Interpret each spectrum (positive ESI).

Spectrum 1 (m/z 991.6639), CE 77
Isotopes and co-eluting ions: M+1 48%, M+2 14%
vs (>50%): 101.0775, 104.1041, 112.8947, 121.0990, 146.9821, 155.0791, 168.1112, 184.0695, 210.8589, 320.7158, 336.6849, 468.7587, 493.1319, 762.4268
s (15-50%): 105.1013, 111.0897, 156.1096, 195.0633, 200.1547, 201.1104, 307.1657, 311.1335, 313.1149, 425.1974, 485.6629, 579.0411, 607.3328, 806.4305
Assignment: Tentative composition C48H101N2O14P2+. This scan alone may not settle the call. Elutes at 285 s.

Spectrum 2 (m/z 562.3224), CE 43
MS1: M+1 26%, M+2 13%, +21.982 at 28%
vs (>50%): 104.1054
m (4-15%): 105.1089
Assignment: Tentatively the lipid LPC 18:0 (C26H54NO7P, [M+K]+). Another ion of the same compound would help confirm this. Elutes at 274 s.
Annotated peaks: 104.1054 = C5H14NO+

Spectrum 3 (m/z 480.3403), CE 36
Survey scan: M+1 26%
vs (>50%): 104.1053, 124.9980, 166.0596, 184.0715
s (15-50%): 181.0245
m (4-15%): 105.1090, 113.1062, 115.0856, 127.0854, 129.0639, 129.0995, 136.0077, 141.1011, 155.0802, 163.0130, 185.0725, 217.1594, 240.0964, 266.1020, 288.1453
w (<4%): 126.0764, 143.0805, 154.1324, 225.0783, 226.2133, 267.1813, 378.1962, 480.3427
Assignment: Likely formula C24H50NO6P ([M+H]+, ion C24H51NO6P+). Likely class: Glycerophospholipids. This scan alone may not settle the call. Elutes at 267 s.
Annotated peaks: 104.1053 = C5H14NO+ | 124.9980 = C2H6O4P+ | 163.0130 = C5H8O4P+ | 166.0596 = C9H10O3+• | 181.0245 = C5H10O5P+ | 184.0715 = C5H15NO4P+ | 240.0964 = C8H19NO5P+ | 480.3427 = C24H51NO6P+ precursor

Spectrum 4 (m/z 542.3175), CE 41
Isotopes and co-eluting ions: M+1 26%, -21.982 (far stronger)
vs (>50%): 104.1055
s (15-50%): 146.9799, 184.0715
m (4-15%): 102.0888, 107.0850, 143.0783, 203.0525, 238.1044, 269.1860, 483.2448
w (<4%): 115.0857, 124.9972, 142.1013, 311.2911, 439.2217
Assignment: Probably LPC 18:2, C26H50NO7P, as [M+Na]+. Elutes at 280 s.
Annotated peaks: 104.1055 = C5H14NO+ | 107.0850 = C8H11+ | 146.9799 = C2H5NaO4P+ | 238.1044 = C12H16NO4+ | 269.1860 = C19H25O+

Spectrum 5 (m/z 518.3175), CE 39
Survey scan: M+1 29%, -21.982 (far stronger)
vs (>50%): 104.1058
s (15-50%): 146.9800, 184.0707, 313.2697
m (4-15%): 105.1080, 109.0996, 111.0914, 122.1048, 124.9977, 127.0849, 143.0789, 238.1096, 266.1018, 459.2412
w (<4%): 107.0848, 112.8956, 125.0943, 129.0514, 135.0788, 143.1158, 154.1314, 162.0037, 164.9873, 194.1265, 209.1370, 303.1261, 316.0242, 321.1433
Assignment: Probably LPC 16:0, C24H50NO7P, as [M+Na]+. Elutes at 274 s.
Annotated peaks: 104.1058 = C5H14NO+ | 109.0996 = C8H13+ | 146.9800 = C2H5NaO4P+ | 313.2697 = C19H37O3+

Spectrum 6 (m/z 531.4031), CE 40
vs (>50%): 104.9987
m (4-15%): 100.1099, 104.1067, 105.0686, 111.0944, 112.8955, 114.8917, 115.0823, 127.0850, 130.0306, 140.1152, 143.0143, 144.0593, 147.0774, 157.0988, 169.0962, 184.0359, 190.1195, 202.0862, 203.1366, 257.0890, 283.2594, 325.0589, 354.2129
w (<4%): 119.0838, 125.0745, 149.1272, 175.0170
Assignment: By mass alone: 127.0850 C6H11N2O+, 105.0686 C8H9+. Formula: undetermined. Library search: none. Elutes at 254 s.

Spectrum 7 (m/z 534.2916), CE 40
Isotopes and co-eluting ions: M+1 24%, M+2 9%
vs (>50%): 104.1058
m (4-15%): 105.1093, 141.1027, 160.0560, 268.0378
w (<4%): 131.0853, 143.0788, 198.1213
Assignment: Probably LPC 16:0, C24H50NO7P, as [M+K]+. This scan alone may not settle the call. Elutes at 276 s.
Annotated peaks: 104.1058 = C5H14NO+

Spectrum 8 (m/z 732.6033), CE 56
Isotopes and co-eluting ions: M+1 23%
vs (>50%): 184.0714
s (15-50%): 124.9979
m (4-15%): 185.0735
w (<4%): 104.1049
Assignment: The ion is C41H84N2O6P+. Likely class: Sphingolipids. What was isolated is the M+1 isotope of that ion. Elutes at 263 s.

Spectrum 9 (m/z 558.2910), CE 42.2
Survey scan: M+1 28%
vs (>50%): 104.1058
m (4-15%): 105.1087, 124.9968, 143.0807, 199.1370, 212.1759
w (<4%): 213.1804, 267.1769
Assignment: Probably LPC 18:2, C26H50NO7P, as [M+K]+. Another ion of the same compound would help confirm this. Elutes at 277 s.
Annotated peaks: 104.1058 = C5H14NO+

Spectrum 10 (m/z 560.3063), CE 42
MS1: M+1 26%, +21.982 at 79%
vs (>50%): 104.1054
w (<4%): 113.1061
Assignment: Probably LPC 18:1, C26H52NO7P, as [M+K]+. Another ion of the same compound would help confirm this. Elutes at 277 s.
Annotated peaks: 104.1054 = C5H14NO+

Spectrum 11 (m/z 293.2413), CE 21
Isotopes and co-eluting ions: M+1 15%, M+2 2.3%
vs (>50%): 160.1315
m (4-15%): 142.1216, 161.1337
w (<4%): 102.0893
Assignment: [M+H]+ of C14H32N2O4; best candidate, uncertain: Edetol, CC(O)CN(CCN(CC(C)O)CC(C)O)CC(C)O. Likely class: Organonitrogen compounds. Elutes at 269 s.
Structure candidates for C14H32N2O4 [M+H]+, most likely first: Edetol, CC(O)CN(CCN(CC(C)O)CC(C)O)CC(C)O (0.53) | other (0.47)
Annotated peaks: 142.1216 = C8H16NO+ | 160.1315 = C8H18NO2+

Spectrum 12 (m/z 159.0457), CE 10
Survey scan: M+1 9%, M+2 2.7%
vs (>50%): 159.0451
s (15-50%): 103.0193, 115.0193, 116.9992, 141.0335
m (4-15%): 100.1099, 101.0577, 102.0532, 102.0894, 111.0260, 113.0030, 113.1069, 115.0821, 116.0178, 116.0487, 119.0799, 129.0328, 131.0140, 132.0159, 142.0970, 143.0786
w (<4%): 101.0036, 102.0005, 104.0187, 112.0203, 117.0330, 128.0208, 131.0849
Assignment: Neutral losses: C2H4 to 131.0140, C3H6 to 116.9992, C2H6O to 113.0030. Formula: undetermined. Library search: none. Elutes at 252 s.

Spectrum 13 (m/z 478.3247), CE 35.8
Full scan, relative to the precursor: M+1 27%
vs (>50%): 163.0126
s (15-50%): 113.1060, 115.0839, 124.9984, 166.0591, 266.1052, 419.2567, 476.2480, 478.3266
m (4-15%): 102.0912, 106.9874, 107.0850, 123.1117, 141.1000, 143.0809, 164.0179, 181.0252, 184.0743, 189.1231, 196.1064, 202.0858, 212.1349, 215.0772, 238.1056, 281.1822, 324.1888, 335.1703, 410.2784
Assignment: Tentative composition C24H49NO6P+. This scan alone may not settle the call. Elutes at 281 s.

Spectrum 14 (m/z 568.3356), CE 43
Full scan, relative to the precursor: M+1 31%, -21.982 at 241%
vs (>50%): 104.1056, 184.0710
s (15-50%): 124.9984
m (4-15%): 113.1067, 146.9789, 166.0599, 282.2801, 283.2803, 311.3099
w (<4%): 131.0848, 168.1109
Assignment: Likely formula C30H50NO7P ([M+H]+, ion C30H51NO7P+). Likely class: Glycerophospholipids. Elutes at 272 s.
Annotated peaks: 104.1056 = C5H14NO+ | 124.9984 = C2H6O4P+ | 166.0599 = C5H13NO3P+ | 184.0710 = C5H15NO4P+

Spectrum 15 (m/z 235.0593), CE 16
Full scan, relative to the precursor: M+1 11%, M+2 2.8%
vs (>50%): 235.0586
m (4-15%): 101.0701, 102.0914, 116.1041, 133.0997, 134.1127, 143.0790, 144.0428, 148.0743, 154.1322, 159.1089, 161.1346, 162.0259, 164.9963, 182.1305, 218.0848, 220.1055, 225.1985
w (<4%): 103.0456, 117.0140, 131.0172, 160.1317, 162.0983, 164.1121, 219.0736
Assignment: By mass alone: 101.0701 C4H9N2O+. Formula: undetermined. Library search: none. Elutes at 259 s.

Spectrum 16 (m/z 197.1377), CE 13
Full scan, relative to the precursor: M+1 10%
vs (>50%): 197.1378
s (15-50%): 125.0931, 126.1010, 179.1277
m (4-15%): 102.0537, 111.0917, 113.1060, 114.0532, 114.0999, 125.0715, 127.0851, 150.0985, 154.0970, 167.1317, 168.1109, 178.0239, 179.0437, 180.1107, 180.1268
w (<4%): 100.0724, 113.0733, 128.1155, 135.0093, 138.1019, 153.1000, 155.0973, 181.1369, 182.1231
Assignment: Neutral losses: NH3 to 180.1107, H2O to 179.1277. Candidate ion formulas, none certain: C9H17N4O+, score 0.73. If right, neutral C9H16N4O, [M+H]+. Assuming C9H17N4O+: fragments: 180.1107 C9H14N3O+, 179.1277 C9H15N4+, 168.1109 C8H14N3O+, 153.1000 C8H13N2O+, 138.1019 C7H12N3+, 127.0851 C6H11N2O+, 126.1010 C6H12N3+, 113.1060 C6H13N2+. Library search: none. Elutes at 286 s.

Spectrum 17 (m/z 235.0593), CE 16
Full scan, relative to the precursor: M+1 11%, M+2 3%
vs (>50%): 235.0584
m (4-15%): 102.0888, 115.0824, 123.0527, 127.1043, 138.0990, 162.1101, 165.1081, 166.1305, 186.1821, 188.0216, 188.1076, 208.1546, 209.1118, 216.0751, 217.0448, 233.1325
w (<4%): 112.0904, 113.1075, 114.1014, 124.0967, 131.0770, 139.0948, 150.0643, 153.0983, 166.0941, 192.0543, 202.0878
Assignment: By mass alone: 114.1014 C5H12N3+. Formula: undetermined. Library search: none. Elutes at 285 s.

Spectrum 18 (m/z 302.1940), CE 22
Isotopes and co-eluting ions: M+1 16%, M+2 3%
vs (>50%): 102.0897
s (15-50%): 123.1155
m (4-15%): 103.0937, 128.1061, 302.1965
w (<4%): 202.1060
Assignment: [M+H]+ of C15H27NO5; a weak lead is CC1(C)CC(OC(=O)CCC(=O)O)CC(C)(C)N1CCO or something close to it. Elutes at 283 s.
Structure candidates for C15H27NO5 [M+H]+, most likely first: CC1(C)CC(OC(=O)CCC(=O)O)CC(C)(C)N1CCO (0.38) | CC1(C)CC(O)CC(C)(C)N1CCOC(=O)CCC(=O)O (0.05) | CCON1C(C)(C)CC(OC(=O)CCC(=O)O)CC1(C)C (0.04) | CC(O)N1C(C)(C)CC(OC(=O)CCC(=O)O)CC1(C)C (0.03) | other (0.50)
Annotated peaks: 102.0897 = C5H12NO+ | 123.1155 = C9H15+ | 128.1061 = C7H14NO+

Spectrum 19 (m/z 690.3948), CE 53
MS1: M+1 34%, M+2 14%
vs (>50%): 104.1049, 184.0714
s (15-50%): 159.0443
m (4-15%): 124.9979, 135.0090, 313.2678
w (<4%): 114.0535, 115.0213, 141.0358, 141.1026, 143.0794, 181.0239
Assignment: Probably PC 26:4;O3, C34H60NO11P, as [M+H]+. Elutes at 280 s.
Annotated peaks: 104.1049 = C5H14NO+ | 124.9979 = C2H6O4P+ | 184.0714 = C5H15NO4P+

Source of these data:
Sample origin: Homo sapiens
Mass spectrometer: Agilent 6550 QTOF
Run details: material: follicular fluid; method: HILIC positive mode; fertility status: Control; sample source: Follicular fluid
Title: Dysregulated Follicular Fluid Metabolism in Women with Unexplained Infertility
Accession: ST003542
